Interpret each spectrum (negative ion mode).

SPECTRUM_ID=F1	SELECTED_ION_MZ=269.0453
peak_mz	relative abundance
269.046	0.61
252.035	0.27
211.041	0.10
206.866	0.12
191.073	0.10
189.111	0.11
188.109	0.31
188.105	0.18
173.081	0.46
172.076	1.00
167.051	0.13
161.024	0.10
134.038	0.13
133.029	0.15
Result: Tentative composition C15H9O5-. Some main peaks are unassigned, so the spectrum may be mixed. Observed at 211 s. Energy setting: 15.

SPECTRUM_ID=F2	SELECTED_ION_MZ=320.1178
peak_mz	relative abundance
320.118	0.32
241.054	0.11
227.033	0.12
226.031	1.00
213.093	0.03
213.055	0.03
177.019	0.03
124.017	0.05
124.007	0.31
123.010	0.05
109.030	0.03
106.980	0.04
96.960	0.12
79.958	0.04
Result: Tentative formulas, best first: C15H19N3O3P- (86% of fragment height). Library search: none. Observed at 186 s. Energy setting: 15.

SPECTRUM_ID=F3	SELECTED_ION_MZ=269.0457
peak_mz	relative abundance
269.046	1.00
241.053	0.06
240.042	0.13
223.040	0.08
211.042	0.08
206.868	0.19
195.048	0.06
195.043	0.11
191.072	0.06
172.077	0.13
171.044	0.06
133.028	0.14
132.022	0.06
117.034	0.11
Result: Composition C15H9O5-; not identified further. Observed at 241 s. Energy setting: 15.

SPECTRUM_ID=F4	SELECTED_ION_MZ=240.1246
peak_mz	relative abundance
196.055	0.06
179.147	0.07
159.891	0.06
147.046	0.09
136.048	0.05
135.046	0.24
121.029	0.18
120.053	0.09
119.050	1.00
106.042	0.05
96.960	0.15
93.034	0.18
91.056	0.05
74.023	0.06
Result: Tentative composition C12H18NO4-. Observed at 285 s. Energy setting: 15.
Assigned peaks: 91.056 = C7H7- | 93.034 = C6H5O- | 119.050 = C8H7O- | 121.029 = C7H5O2- | 135.046 = C8H7O2- | 147.046 = C9H7O2- loss of C3H11NO2

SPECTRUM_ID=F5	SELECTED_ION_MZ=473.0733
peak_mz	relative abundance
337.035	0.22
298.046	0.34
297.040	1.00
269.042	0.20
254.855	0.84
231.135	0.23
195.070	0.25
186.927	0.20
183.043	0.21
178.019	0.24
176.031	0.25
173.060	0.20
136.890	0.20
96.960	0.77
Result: Mass differences fit C6H8O6 to 297.040. Formula: undetermined. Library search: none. Observed at 265 s. Energy setting: 15.

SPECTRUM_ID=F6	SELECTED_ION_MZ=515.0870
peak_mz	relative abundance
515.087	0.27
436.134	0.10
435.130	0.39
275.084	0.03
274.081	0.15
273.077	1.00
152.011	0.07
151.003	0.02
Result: Tentative formulas, best first: C21H25O11P2- (96% of fragment height). If right, neutral C21H26O11P2, [M-H]-. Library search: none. Observed at 199 s. Energy setting: 15.

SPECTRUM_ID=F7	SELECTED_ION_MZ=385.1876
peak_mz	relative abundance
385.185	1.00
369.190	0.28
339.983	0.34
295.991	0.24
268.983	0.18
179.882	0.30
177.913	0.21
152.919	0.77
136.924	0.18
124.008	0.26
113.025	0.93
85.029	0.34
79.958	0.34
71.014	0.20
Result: Composition C19H29O8-; not identified further. This scan alone may not settle the call. Some main peaks are unassigned, so the spectrum may be mixed. Observed at 202 s. Energy setting: 15.

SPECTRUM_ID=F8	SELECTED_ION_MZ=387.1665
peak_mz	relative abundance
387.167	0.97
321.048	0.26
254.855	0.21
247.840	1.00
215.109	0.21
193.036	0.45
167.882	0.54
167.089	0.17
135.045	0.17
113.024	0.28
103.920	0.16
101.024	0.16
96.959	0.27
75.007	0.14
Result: Formula: undetermined. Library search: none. Observed at 264 s. Energy setting: 15.

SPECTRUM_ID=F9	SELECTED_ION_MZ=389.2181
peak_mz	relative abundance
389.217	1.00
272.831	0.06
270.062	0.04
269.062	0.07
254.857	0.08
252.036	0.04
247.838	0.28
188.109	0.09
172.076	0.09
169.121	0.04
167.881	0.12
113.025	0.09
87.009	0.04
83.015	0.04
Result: Formula: undetermined. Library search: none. Observed at 227 s. Energy setting: 15.

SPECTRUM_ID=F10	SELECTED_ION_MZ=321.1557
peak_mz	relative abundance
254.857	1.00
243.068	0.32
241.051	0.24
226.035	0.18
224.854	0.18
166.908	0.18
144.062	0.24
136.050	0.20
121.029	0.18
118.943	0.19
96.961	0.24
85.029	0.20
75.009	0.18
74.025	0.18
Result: Formula: undetermined. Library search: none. Observed at 229 s. Energy setting: 15.

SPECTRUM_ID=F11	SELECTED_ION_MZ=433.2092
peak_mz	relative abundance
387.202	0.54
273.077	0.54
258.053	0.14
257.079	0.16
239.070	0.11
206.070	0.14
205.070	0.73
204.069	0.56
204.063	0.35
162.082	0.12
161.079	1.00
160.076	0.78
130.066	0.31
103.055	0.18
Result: Composition C20H33O10-; not identified further. This ion alone may not settle the call. Some main peaks are unassigned, so the spectrum may be mixed. Observed at 203 s. Energy setting: 15.

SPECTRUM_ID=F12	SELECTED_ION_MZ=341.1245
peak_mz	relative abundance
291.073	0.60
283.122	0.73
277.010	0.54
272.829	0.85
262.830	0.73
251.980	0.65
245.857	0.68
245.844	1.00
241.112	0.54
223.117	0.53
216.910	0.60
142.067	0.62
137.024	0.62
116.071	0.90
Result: Tentative composition C16H21O8-. Some main peaks are unassigned, so the spectrum may be mixed. Observed at 217 s. Energy setting: 15.

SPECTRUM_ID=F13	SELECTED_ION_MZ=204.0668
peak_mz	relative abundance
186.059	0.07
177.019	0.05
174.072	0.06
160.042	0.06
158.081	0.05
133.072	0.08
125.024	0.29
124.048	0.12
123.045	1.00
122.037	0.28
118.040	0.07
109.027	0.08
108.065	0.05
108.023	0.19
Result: C11H10NO3-; most likely C11H11NO3 as [M-H]-. No structure assigned. Observed at 179 s. Energy setting: 15.
Assigned peaks: 123.045 = C7H7O2- loss of C4H3NO | 125.024 = C6H5O3- loss of C5H5N | 160.042 = C9H6NO2- loss of C2H4O

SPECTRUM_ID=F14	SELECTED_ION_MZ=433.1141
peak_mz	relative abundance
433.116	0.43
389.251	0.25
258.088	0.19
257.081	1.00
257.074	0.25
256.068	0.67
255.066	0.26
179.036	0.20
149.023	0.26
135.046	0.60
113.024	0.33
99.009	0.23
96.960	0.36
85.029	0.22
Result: Tentative composition C21H21O10-. Observed at 158 s. Energy setting: 15.
Assigned peaks: 85.029 = C4H5O2- | 99.009 = C4H3O3- | 113.024 = C5H5O3- | 135.046 = C8H7O2- | 179.036 = C9H7O4- | 255.066 = C15H11O4- | 257.081 = C15H13O4- | 433.116 = precursor

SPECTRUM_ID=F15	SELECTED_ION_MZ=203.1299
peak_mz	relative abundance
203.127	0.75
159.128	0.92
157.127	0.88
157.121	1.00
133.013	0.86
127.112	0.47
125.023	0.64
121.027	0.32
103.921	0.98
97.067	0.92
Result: Composition C10H19O4-; not identified further. This scan alone may not settle the call. Observed at 294 s. Energy setting: 15.

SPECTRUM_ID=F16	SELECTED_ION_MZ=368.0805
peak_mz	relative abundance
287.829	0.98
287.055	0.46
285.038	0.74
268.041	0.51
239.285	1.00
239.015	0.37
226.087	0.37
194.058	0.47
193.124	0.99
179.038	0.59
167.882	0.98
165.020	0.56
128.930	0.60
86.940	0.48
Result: Formula: undetermined. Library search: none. Observed at 256 s. Energy setting: 15.

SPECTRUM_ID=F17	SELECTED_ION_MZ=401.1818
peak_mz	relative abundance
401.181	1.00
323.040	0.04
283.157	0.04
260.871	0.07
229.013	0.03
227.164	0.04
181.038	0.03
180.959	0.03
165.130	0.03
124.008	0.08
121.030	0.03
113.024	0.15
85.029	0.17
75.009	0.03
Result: Tentative composition C19H29O9-. Observed at 174 s. Energy setting: 15.
Assigned peaks: 75.009 = C2H3O3- | 85.029 = C4H5O2- | 113.024 = C5H5O3- | 121.030 = C7H5O2- | 165.130 = C11H17O- | 227.164 = C13H23O3- | 283.157 = C15H23O5- | 401.181 = precursor

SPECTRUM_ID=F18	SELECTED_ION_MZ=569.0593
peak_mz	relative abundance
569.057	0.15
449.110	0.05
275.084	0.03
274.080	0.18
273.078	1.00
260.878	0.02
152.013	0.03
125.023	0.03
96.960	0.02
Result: Tentative formulas, best first: C23H21O15S- (95% of fragment height). If right, neutral C23H22O15S, [M-H]-. Under C23H21O15S-: peaks explained: 449.110 C21H21O11-, 273.078 C15H13O5-. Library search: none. Observed at 248 s. Energy setting: 15.

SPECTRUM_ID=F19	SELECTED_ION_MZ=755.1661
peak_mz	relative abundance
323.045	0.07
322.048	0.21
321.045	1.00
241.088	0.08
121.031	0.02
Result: Tentative formulas, best first: C32H35O21- (95% of fragment height); C39H31O16- (95% of fragment height). If right, neutral C32H36O21, [M-H]-. Under C32H35O21-: fragment formulas: 323.045 C7H15O14-, 321.045 C11H13O11-, 241.088 C15H13O3-. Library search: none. Observed at 310 s. Energy setting: 15.

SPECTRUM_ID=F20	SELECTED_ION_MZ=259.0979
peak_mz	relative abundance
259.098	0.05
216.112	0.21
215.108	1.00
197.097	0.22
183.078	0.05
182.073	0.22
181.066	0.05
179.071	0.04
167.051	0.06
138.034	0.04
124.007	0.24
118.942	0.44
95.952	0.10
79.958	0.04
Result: C15H15O4-; most likely C15H16O4 as [M-H]-. No structure assigned. Observed at 263 s. Energy setting: 15.
Assigned peaks: 167.051 = C12H7O- loss of C3H8O3 | 179.071 = C10H11O3- loss of C5H4O | 181.066 = C13H9O- loss of C2H6O3 | 197.097 = C14H13O- loss of CH2O3 | 215.108 = C14H15O2- loss of CO2 | 259.098 = precursor

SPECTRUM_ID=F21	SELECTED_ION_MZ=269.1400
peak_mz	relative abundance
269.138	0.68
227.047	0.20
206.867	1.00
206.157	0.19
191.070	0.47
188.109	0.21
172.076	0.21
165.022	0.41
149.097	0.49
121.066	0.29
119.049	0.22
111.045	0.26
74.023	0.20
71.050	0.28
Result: Tentative composition C14H21O5-. Observed at 251 s. Energy setting: 15.

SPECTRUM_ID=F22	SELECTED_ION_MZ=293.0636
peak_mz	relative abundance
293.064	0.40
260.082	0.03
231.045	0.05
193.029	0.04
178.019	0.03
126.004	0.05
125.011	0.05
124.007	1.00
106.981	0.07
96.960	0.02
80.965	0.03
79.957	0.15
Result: C10H17N2O4S2-; most likely C10H18N2O4S2 as [M-H]-. No structure assigned. Class: Carboxylic acids and derivatives. Observed at 173 s. Energy setting: 15.
Candidates for C10H18N2O4S2 [M-H]-, with the chance of each: CCC(C)C1=NC(C(=O)NCCS(=O)(=O)O)CS1: 0.41 | not listed: 0.59
Assigned peaks: 106.981 = C2H3O3S- | 124.007 = C2H6NO3S- | 231.045 = C8H11N2O4S- loss of C2H6S | 293.064 = precursor

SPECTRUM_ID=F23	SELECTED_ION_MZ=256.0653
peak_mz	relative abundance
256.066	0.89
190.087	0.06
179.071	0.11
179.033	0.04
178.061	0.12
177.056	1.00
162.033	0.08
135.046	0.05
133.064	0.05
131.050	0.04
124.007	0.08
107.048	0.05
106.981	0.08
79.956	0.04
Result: Tentative formulas, best first: C11H14NO4S- (78% of fragment height). If right, neutral C11H15NO4S, [M-H]-. Under C11H14NO4S-: assigned ions: 190.087 C11H12NO2-, 179.071 C10H11O3-, 177.056 C10H9O3-, 135.046 C8H7O2-, 131.050 C9H7O-, 124.007 C2H6NO3S-, 106.981 C2H3O3S-. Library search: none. Observed at 153 s. Energy setting: 15.

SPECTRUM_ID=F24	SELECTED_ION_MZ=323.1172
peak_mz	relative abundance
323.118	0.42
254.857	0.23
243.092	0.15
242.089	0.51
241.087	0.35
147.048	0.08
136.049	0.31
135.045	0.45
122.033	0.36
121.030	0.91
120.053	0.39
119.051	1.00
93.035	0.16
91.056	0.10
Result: Formula: undetermined. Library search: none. Observed at 270 s. Energy setting: 15.

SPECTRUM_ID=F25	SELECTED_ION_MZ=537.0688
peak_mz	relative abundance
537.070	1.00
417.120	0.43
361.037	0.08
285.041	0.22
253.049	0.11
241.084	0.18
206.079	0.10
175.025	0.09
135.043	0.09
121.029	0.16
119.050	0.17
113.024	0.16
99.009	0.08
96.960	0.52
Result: Mass differences fit C6H8O6 to 361.037. Tentative formulas, best first: C17H22N4O12PS- (86% of fragment height). If right, neutral C17H23N4O12PS, [M-H]-. Under C17H22N4O12PS-: peaks explained: 417.120 C15H22N4O8P-, 113.024 C5H5O3-, 99.009 C4H3O3-, 96.960 HO4S-. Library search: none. Observed at 191 s. Energy setting: 15.

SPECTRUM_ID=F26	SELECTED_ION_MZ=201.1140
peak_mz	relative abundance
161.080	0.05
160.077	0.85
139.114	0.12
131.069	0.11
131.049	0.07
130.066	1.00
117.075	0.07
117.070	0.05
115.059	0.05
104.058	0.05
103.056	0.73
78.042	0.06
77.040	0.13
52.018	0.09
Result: Tentative formulas, best first: C11H13N4- (59% of fragment height). Under C11H13N4-: fragments: 130.066 C9H8N-, 117.070 C9H9-, 103.056 C8H7-, 77.040 C6H5-, 52.018 C3H2N-. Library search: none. Observed at 203 s. Energy setting: 15.

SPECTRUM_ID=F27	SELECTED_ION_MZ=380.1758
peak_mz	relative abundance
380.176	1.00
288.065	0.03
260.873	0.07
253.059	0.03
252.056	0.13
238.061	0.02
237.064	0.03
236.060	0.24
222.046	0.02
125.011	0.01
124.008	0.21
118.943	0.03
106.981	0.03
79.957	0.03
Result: Tentative formulas, best first: C16H30NO7S- (62% of fragment height). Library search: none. Observed at 238 s. Energy setting: 15.

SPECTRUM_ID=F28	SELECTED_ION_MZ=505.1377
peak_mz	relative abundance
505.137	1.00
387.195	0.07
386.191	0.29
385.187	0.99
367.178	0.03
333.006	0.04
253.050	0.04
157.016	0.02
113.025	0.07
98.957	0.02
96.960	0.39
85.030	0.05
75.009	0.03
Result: Formula: undetermined. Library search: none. Observed at 244 s. Energy setting: 15.

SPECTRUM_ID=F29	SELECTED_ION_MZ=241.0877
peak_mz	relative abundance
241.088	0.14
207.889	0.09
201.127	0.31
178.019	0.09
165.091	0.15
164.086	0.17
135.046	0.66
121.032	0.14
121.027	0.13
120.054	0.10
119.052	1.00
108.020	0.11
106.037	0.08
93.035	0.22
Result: Tentatively Equol, Oc1ccc(C2COc3cc(O)ccc3C2)cc1 (C15H14O3, [M-H]-). Observed at 297 s. Energy setting: 15.
Candidates for C15H14O3 [M-H]-, with the chance of each: Equol, Oc1ccc(C2COc3cc(O)ccc3C2)cc1: 0.56 | 3-(3-hydroxyphenyl)-3,4-dihydro-2H-1-benzopyran-7-ol, Oc1cccc(C2COc3cc(O)ccc3C2)c1: 0.06 | not listed: 0.38
Assigned peaks: 93.035 = C6H5O- | 119.052 = C8H7O- | 135.046 = C8H7O2- | 241.088 = precursor

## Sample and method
Acquired on: Waters SYNAPT G2-S
